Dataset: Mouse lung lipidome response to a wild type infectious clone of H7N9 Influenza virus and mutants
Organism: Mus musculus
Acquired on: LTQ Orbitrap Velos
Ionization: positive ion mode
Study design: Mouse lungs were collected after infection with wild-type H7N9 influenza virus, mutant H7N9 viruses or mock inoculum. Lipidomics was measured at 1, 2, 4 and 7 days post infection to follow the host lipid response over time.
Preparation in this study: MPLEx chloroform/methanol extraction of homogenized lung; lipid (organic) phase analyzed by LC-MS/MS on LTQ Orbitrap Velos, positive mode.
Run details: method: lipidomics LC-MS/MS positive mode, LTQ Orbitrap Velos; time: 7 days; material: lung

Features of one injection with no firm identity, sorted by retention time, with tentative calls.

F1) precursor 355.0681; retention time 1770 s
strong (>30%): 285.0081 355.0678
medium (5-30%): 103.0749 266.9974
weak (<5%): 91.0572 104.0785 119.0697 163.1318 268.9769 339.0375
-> Reads as siloxane background ion.

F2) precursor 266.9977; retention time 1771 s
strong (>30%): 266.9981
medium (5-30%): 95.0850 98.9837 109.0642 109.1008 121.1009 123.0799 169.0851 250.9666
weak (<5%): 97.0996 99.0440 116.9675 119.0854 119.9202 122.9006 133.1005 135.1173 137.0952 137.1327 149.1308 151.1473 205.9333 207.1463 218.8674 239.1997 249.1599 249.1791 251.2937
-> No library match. No formula scored well.

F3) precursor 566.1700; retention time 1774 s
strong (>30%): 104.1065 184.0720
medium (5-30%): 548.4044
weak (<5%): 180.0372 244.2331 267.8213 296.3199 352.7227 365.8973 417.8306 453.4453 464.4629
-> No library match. Ranked ion formulas (unconfirmed): C26H29N3NaO10+ (score 0.08, explains 49%). Small ions: 104.1065 C5H14NO+. Often a marker: 104.1065 (choline); isomers are possible.

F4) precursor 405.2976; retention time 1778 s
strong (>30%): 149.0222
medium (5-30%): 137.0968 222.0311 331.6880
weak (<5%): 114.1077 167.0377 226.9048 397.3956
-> Tentative composition C25H41O4+.
Annotated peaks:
- 149.0222 C8H5O3+
Candidates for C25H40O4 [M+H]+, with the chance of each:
- 2-(2,14-dimethylpentadecan-4-yloxycarbonyl)benzoic acid, CC(C)CCCCCCCCCC(CC(C)C)OC(=O)c1ccccc1C(=O)O, p=0.11
- 2-(2-methylhexadecan-4-yloxycarbonyl)benzoic acid, CCCCCCCCCCCCC(CC(C)C)OC(=O)c1ccccc1C(=O)O, p=0.04
- 2-(5-ethyl-13-methyltetradecan-7-yl)oxycarbonylbenzoic acid, CCCCC(CC)CC(CCCCCC(C)C)OC(=O)c1ccccc1C(=O)O, p=0.04
- 2-(3,14-dimethylpentadecan-4-yloxycarbonyl)benzoic acid, CCC(C)C(CCCCCCCCCC(C)C)OC(=O)c1ccccc1C(=O)O, p=0.04
- 2-(2-methylhexadecan-8-yloxycarbonyl)benzoic acid, CCCCCCCCC(CCCCCC(C)C)OC(=O)c1ccccc1C(=O)O, p=0.04
- not listed, p=0.73

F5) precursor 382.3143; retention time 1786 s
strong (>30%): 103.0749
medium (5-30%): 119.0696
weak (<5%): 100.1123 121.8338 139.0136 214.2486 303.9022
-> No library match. No formula scored well. Small ions: 119.0696 C5H11O3+, 103.0749 C5H11O2+.

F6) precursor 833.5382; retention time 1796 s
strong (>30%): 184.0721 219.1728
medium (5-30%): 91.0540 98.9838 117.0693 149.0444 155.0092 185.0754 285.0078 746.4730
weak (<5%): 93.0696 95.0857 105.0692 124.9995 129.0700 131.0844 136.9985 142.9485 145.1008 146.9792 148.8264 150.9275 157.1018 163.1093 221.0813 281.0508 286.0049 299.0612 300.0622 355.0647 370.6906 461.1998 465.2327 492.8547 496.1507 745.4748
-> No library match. No formula scored well. Small ions: 117.0693 C9H9+, 91.0540 C7H7+.

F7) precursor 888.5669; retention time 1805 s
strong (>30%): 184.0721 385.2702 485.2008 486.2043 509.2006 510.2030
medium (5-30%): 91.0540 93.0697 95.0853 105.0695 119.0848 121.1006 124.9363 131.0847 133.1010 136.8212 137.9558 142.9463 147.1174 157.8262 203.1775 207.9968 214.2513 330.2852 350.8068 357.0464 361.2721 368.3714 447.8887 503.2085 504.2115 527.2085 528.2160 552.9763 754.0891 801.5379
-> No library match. No formula scored well. Small ions: 133.1010 C10H13+, 131.0847 C10H11+, 121.1006 C9H13+, 119.0848 C9H11+, 105.0695 C8H9+, 95.0853 C7H11+, 93.0697 C7H9+, 91.0540 C7H7+. Often a marker: 91.0540 (benzyl or tropylium); isomers are possible.

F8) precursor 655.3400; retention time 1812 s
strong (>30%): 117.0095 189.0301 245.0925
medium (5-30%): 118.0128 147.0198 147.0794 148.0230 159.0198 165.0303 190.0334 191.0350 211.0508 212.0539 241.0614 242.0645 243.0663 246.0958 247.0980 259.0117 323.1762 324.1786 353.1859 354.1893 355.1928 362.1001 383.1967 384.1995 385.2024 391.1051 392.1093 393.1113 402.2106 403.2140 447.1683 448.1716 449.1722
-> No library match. No formula scored well.
